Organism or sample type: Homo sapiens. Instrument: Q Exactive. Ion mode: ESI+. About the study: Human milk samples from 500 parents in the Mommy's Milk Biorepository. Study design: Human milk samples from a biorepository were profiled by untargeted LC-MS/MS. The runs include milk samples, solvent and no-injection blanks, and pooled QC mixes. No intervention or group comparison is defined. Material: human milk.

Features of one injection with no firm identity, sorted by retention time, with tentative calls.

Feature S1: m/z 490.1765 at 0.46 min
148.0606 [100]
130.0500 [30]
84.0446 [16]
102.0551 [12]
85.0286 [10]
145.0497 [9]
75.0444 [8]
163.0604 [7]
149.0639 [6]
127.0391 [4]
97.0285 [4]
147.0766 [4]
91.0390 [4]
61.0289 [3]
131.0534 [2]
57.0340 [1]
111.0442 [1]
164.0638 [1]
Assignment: Likely magnesium adduct ion: MgC17H30N4O11+.

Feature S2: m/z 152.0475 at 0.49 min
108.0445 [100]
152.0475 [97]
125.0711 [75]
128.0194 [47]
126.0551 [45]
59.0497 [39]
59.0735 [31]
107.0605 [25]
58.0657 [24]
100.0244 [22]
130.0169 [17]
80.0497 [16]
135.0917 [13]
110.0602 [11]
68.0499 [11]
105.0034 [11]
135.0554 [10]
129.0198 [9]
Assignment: Small ions: 108.0445 C6H6NO+, 80.0497 C5H6N+, 68.0499 C4H6N+, 59.0497 C3H7O+, 58.0657 C3H8N+. No confident formula. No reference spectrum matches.

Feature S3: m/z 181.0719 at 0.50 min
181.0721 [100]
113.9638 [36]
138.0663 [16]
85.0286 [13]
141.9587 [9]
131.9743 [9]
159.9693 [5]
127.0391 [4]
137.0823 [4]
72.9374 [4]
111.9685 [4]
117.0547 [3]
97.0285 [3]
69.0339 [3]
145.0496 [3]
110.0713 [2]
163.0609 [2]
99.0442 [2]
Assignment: Ion formula probably C7H9N4O2+.

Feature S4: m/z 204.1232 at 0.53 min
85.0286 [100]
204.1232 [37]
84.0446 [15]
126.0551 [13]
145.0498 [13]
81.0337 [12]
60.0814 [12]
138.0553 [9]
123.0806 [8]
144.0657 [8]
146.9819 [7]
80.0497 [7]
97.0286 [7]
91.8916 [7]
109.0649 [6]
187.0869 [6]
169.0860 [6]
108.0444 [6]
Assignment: [M]+ of C9H18NO4; a weak lead is Acetylcarnitine, CC(=O)OC(CC(=O)O)C[N+](C)(C)C or something close to it.
Peaks:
204.1232 = C9H18NO4+ precursor
169.0860 = C9H13O3+ loss of H2O + NH3
145.0498 = C6H9O4+ loss of C3H9N
144.0657 = C6H10NO3+ loss of C3H8O
138.0553 = C7H8NO2+ loss of C2H10O2
126.0551 = C6H8NO2+ loss of C3H10O2
123.0806 = C8H11O+ loss of CH7NO3
109.0649 = C7H9O+ loss of C2H9NO3
108.0444 = C6H6NO+ loss of C3H12O3
97.0286 = C5H5O2+
85.0286 = C4H5O2+
84.0446 = C4H6NO+
81.0337 = C5H5O+
80.0497 = C5H6N+
60.0814 = C3H10N+
Structure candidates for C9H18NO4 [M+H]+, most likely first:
Acetylcarnitine, CC(=O)OC(CC(=O)O)C[N+](C)(C)C: 0.30
not listed: 0.70

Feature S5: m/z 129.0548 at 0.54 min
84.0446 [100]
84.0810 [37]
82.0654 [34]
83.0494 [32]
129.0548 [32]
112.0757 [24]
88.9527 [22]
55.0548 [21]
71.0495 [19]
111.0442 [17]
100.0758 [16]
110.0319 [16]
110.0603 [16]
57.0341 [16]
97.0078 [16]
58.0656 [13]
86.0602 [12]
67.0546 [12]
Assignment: Neutral losses: H2O to 111.0442, CH2O2 to 83.0494, C2H2O3 to 55.0548. Small ions: 111.0442 C6H7O2+, 84.0446 C4H6NO+, 83.0494 C5H7O+, 71.0495 C4H7O+, 67.0546 C5H7+, 57.0341 C3H5O+, 55.0548 C4H7+. Commonly read as 84.0446 (glutamate or glutamine fragment), though other structures fit. No confident formula. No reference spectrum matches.

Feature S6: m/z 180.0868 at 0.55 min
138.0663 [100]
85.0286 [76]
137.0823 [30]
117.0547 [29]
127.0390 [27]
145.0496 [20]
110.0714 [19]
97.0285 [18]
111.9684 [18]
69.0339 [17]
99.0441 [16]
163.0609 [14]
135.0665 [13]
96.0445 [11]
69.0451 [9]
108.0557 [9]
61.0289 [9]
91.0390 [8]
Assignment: The ion is C6H14NO5+.
Peaks:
163.0609 = C6H11O5+ loss of NH3
145.0496 = C6H9O4+ loss of H2O + NH3
127.0390 = C6H7O3+ loss of 2 H2O + NH3
117.0547 = C5H9O3+ loss of CH5NO2
99.0441 = C5H7O2+ loss of CH7NO3
97.0285 = C5H5O2+ loss of CH9NO3
96.0445 = C5H6NO+ loss of CH8O4
91.0390 = C3H7O3+ loss of C3H7NO2
85.0286 = C4H5O2+ loss of C2H9NO3
69.0339 = C4H5O+
61.0289 = C2H5O2+
Structure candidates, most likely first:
2-amino-6-(hydroxymethyl)oxane-3,4,5-triol, NC1OC(CO)C(O)C(O)C1O as [M+H]+: 0.40
1,6-anhydro-b-glucose, OC1C2COC(O2)C(O)C1O as [M+NH4]+: 0.05
not listed: 0.55

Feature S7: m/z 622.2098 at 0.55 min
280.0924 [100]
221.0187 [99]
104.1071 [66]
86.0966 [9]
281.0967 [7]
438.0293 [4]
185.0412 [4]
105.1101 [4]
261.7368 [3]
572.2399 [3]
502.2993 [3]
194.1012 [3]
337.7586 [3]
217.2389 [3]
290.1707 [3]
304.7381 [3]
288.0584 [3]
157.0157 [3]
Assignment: Small ions: 104.1071 C5H14NO+, 86.0966 C5H12N+. Commonly read as 104.1071 (choline), though other structures fit. No confident formula. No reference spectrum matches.

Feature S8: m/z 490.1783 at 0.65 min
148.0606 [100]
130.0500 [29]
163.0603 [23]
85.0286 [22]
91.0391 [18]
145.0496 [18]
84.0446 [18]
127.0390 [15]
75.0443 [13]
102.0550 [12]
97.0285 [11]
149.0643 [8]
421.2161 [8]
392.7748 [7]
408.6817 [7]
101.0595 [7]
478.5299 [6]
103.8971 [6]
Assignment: Small ions: 163.0603 C6H11O5+, 148.0606 C5H10NO4+, 145.0496 C6H9O4+, 130.0500 C5H8NO3+, 127.0390 C6H7O3+, 102.0550 C4H8NO2+, 101.0595 C5H9O2+, 97.0285 C5H5O2+, 91.0391 C3H7O3+, 85.0286 C4H5O2+, 84.0446 C4H6NO+, 75.0443 C3H7O2+. Commonly read as 163.0603 (hexose oxonium), 84.0446 (glutamate or glutamine fragment), though other structures fit. Ranked ion formulas (unconfirmed): C17H32NO15+ (score 0.20, explains 73%). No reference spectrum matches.

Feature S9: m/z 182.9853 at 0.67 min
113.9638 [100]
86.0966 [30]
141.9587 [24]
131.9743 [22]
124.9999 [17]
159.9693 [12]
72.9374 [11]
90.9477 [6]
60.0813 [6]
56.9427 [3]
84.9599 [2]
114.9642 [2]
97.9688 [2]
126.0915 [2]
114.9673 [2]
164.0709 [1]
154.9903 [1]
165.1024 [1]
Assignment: Reads as inorganic or metal-containing ion.

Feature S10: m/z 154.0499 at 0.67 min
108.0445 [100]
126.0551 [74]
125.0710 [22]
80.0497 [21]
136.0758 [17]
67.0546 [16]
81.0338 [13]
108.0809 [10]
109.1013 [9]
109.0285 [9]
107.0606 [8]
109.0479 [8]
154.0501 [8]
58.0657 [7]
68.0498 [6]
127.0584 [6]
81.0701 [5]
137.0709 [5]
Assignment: Likely formula C7H7NO3 ([M+H]+, ion C7H8NO3+).
Peaks:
154.0501 = C7H8NO3+ precursor
126.0551 = C6H8NO2+ loss of CO
109.0285 = C6H5O2+ loss of CH3NO
108.0445 = C6H6NO+ loss of CH2O2
81.0338 = C5H5O+ loss of C2H3NO2
80.0497 = C5H6N+ loss of C2H2O3
68.0498 = C4H6N+ loss of C3H2O3
67.0546 = C5H7+ loss of C2HNO3

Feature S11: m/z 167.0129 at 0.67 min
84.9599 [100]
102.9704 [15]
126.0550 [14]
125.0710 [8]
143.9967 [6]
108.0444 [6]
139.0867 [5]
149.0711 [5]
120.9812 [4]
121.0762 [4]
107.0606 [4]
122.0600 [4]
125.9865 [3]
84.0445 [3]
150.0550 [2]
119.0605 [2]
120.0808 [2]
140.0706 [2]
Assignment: Likely calcium adduct ion: CaC5H7N2O2+.

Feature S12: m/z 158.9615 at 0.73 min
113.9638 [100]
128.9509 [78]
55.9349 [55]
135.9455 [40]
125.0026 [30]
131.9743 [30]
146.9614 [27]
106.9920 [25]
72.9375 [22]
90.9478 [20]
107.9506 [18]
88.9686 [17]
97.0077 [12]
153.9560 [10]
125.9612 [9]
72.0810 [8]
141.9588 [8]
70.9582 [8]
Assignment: Reads as inorganic or metal-containing ion.

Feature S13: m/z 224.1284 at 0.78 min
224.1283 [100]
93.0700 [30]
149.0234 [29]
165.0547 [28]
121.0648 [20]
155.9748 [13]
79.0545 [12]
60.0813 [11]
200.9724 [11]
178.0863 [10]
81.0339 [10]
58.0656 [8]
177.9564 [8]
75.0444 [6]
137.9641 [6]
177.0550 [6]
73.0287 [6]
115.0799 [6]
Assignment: The ion is C12H18NO3+. A better scan would help confirm this.
Peaks:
224.1283 = C12H18NO3+ precursor
178.0863 = C10H12NO2+ loss of C2H6O
165.0547 = C9H9O3+ loss of C3H9N
121.0648 = C8H9O+
93.0700 = C7H9+
81.0339 = C5H5O+
79.0545 = C6H7+
75.0444 = C3H7O2+
73.0287 = C3H5O2+
60.0813 = C3H10N+
58.0656 = C3H8N+

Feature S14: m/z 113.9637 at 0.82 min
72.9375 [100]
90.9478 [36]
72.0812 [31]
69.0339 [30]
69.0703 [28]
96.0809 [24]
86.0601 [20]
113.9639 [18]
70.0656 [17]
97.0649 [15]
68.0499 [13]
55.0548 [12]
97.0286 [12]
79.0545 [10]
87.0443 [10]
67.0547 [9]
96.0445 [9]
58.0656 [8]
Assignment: Likely iron adduct ion: FeC2H4NO+. A better scan would help confirm this.

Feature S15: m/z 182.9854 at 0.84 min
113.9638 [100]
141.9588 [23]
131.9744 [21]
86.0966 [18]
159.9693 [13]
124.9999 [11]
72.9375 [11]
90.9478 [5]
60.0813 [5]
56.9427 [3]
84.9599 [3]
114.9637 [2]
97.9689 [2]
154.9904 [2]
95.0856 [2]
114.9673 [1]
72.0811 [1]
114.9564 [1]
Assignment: Reads as inorganic or metal-containing ion.
